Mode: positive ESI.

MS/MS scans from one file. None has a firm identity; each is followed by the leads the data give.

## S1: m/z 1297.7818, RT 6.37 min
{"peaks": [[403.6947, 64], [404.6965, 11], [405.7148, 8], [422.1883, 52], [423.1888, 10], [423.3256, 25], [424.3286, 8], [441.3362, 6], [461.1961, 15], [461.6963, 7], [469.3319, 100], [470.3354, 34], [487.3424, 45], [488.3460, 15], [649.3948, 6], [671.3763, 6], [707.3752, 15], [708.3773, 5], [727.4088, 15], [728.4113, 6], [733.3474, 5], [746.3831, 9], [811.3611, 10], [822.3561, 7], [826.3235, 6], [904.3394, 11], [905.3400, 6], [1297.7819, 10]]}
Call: Best ion formula, uncertain: C72H113O20+. (p = 0.81).
Peaks: 422.1883 C29H26O3+•; 423.3256 C29H43O2+; 441.3362 C29H45O3+; 461.1961 C28H29O6+; 469.3319 C30H45O4+; 487.3424 C30H47O5+; 811.3611 C36H59O20+; 1297.7819 C72H113O20+ precursor

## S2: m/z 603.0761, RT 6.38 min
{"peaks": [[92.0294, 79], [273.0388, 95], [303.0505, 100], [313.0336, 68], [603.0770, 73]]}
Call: Ion formula C30H19O14+; adduct and structure open. Likely class: Flavonoids. This scan alone may not settle the call. (p = 0.97).
Peaks: 273.0388 C14H9O6+; 303.0505 C15H11O7+; 313.0336 C16H9O7+; 603.0770 C30H19O14+ precursor

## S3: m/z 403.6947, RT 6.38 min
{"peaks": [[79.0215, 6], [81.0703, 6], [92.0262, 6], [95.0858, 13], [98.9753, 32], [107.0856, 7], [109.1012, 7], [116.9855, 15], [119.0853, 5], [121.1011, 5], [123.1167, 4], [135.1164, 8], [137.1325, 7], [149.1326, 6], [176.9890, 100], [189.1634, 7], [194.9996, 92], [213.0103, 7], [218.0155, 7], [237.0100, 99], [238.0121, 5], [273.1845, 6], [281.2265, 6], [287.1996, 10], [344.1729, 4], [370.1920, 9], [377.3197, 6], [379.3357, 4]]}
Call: Fragments with one fitting formula: 149.1326 C11H17+, 137.1325 C10H17+, 135.1164 C10H15+, 121.1011 C9H13+, 109.1012 C8H13+, 107.0856 C8H11+, 95.0858 C7H11+, 81.0703 C6H9+.

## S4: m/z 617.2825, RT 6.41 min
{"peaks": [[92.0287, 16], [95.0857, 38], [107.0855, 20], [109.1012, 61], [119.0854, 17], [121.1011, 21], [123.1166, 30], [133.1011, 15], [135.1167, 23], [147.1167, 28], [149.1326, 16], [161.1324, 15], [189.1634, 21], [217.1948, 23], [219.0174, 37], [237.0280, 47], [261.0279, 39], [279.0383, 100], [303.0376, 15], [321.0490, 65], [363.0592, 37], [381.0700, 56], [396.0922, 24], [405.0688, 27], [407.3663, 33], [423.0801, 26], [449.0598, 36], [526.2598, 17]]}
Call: Fragments with one fitting formula: 161.1324 C12H17+, 149.1326 C11H17+, 147.1167 C11H15+, 135.1167 C10H15+, 133.1011 C10H13+, 123.1166 C9H15+, 121.1011 C9H13+, 119.0854 C9H11+, 109.1012 C8H13+, 107.0855 C8H11+, 95.0857 C7H11+.

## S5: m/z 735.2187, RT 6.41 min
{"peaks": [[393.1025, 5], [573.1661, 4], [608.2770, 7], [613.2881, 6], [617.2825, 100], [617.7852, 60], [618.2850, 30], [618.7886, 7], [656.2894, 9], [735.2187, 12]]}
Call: Ion formula C27H43O23+; adduct and structure open. This scan alone may not settle the call. Much of the strong signal is not assigned to this ion.

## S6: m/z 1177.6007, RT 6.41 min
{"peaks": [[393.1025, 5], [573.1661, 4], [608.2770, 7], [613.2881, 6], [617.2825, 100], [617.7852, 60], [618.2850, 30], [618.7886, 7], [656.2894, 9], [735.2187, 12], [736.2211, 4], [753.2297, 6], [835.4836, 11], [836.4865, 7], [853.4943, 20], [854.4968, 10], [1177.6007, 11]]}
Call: Best ion formula, uncertain: C57H93O25+. This scan alone may not settle the call. Much of the strong signal is not assigned to this ion.

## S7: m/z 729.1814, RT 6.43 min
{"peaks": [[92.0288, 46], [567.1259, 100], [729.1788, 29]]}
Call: Best ion formula, uncertain: C38H33O15+.

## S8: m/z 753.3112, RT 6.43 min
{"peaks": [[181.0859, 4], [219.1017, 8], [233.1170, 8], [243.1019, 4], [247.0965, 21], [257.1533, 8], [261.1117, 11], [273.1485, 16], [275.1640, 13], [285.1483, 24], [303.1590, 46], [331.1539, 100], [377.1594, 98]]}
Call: Best ion formula, uncertain: C40H49O14+. (p = 0.81).
Peaks: 181.0859 C10H13O3+; 219.1017 C13H15O3+; 233.1170 C14H17O3+; 243.1019 C15H15O3+; 247.0965 C14H15O4+; 257.1533 C17H21O2+; 261.1117 C15H17O4+; 273.1485 C17H21O3+; 275.1640 C17H23O3+; 285.1483 C18H21O3+; 303.1590 C18H23O4+; 331.1539 C19H23O5+; 377.1594 C20H25O7+

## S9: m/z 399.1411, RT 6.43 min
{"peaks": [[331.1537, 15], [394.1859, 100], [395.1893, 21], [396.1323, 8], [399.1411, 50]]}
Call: Best ion formula, uncertain: C20H24NaO7+. Much of the strong signal is not assigned to this ion.

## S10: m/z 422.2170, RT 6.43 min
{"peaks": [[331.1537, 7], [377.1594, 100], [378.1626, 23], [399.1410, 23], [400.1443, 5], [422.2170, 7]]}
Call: Best ion formula, uncertain: C22H32NO7+. This scan alone may not settle the call. (p = 0.82).
Peaks: 331.1537 C19H23O5+ loss of C3H9NO2; 377.1594 C20H25O7+ loss of C2H7N; 422.2170 C22H32NO7+ precursor

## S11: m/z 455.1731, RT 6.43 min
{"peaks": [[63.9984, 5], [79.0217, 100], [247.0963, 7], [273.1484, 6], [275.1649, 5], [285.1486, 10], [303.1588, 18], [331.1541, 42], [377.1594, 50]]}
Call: Formula candidates: C22H31O8S+, score 0.80. The first would be C22H30O8S as [M+H]+. Under C22H31O8S+: main product ions: 377.1594 C20H25O7+, 331.1541 C19H23O5+, 303.1588 C18H23O4+, 285.1486 C18H21O3+, 275.1649 C17H23O3+, 273.1484 C17H21O3+, 247.0963 C14H15O4+, 79.0217 C2H7OS+.

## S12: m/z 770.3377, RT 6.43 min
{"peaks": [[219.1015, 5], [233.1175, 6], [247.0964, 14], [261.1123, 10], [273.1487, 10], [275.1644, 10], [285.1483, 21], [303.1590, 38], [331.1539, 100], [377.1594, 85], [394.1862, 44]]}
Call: Best ion formula, uncertain: C40H52NO14+. (p = 0.51).
Peaks: 219.1015 C13H15O3+; 233.1175 C14H17O3+; 247.0964 C14H15O4+; 261.1123 C15H17O4+; 273.1487 C17H21O3+; 275.1644 C17H23O3+; 285.1483 C18H21O3+; 303.1590 C18H23O4+; 331.1539 C19H23O5+; 377.1594 C20H25O7+; 394.1862 C20H28NO7+

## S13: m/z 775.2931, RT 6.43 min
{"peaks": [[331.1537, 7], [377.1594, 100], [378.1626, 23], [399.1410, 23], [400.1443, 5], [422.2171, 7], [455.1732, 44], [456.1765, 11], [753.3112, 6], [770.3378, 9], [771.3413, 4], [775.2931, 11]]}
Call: Best ion formula, uncertain: C40H48NaO14+. This scan alone may not settle the call. (p = 0.81).
Peaks: 331.1537 C19H23O5+; 377.1594 C20H25O7+; 399.1410 C20H24NaO7+; 455.1732 C16H32NaO13+

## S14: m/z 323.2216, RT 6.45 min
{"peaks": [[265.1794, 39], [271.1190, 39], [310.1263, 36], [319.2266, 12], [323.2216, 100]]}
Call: Best ion formula, uncertain: C19H31O4+.

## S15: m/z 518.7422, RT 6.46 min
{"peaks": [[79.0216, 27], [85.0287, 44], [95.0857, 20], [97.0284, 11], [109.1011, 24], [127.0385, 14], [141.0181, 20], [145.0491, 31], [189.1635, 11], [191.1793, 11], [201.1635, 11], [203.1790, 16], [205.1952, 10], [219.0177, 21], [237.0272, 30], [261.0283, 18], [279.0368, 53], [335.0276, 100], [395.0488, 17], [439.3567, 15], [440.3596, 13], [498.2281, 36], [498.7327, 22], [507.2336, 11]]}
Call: Fragments with one fitting formula: 141.0181 C6H5O4+, 127.0385 C6H7O3+, 109.1011 C8H13+, 97.0284 C5H5O2+, 95.0857 C7H11+, 85.0287 C4H5O2+.

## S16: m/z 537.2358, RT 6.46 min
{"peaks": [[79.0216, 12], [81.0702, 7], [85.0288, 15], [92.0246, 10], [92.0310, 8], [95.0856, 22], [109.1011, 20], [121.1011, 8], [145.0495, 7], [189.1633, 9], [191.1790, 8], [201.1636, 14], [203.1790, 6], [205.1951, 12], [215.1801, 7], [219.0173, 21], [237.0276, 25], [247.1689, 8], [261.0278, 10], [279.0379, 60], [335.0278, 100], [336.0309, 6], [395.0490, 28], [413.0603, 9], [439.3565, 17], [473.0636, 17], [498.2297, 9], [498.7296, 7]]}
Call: Fragments with one fitting formula: 145.0495 C6H9O4+, 121.1011 C9H13+, 109.1011 C8H13+, 95.0856 C7H11+, 92.0246 C4H2N3+, 85.0288 C4H5O2+, 81.0702 C6H9+.

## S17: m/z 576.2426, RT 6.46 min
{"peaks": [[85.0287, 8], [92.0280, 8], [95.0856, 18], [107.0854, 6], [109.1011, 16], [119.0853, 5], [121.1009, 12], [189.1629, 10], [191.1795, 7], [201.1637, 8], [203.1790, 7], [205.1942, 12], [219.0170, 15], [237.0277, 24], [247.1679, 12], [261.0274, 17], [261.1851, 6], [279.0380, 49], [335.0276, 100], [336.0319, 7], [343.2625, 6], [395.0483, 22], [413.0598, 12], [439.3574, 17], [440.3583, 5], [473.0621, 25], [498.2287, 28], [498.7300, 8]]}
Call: Fragments with one fitting formula: 121.1009 C9H13+, 119.0853 C9H11+, 109.1011 C8H13+, 107.0854 C8H11+, 95.0856 C7H11+, 85.0287 C4H5O2+.

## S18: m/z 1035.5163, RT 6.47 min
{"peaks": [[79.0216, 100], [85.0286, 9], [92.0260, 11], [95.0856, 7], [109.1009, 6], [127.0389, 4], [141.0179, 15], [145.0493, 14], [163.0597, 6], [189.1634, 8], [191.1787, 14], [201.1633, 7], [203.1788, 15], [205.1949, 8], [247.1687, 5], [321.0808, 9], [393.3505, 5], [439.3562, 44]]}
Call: Best ion formula, uncertain: C53H79O20+. (p = 0.58).
Peaks: 85.0286 C4H5O2+; 92.0260 C6H4O+•; 95.0856 C7H11+; 109.1009 C8H13+; 127.0389 C6H7O3+; 141.0179 C6H5O4+; 145.0493 C6H9O4+; 163.0597 C6H11O5+; 189.1634 C14H21+; 191.1787 C14H23+; 201.1633 C15H21+; 203.1788 C15H23+; 205.1949 C15H25+; 247.1687 C16H23O2+; 321.0808 C12H17O10+; 393.3505 C29H45+; 439.3562 C30H47O2+

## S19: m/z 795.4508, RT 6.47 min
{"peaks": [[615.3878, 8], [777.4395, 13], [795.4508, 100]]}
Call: Likely Zingibroside R1, CC1(C)CCC2(C(=O)O)CCC3(C)C(=CCC4C5(C)CCC(OC6OC(C(=O)O)C(O)C(O)C6OC6OC(CO)C(O)C(O)C6O)C(C)(C)C5CCC43C)C2C1 or a close isomer (C42H66O14, [M+H]+). Likely class: Prenol lipids. This scan alone may not settle the call. (p = 0.87).
Ranked candidates for C42H66O14 [M+H]+: Zingibroside R1, CC1(C)CCC2(C(=O)O)CCC3(C)C(=CCC4C5(C)CCC(OC6OC(C(=O)O)C(O)C(O)C6OC6OC(CO)C(O)C(O)C6O)C(C)(C)C5CCC43C)C2C1 33%; CC1(C)CCC2(C(=O)O)CCC3(C)C(=CCC4C5(C)CCC(OC6OC(C(=O)O)C(O)C(OC7OC(CO)C(O)C(O)C7O)C6O)C(C)(C)C5CCC43C)C2C1 9%; Calendulaglycoside E, CC1(C)CCC2(C(=O)O)CCC3(C)C(=CCC4C5(C)CCC(OC6OC(C(=O)O)C(OC7OC(CO)C(O)C(O)C7O)C(O)C6O)C(C)(C)C5CCC43C)C2C1 7%; CC1CCC2(C(=O)OC3OC(CO)C(O)C(O)C3O)CCC3(C)C(=CCC4C5(C)CCC(OC6OC(C(=O)O)C(O)C(O)C6O)C(C)(C)C5CCC43C)C2C1C 6%; something else 45%
Peaks: 615.3878 C36H55O8+ loss of C6H12O6; 777.4395 C42H65O13+ loss of H2O; 795.4508 C42H67O14+ precursor
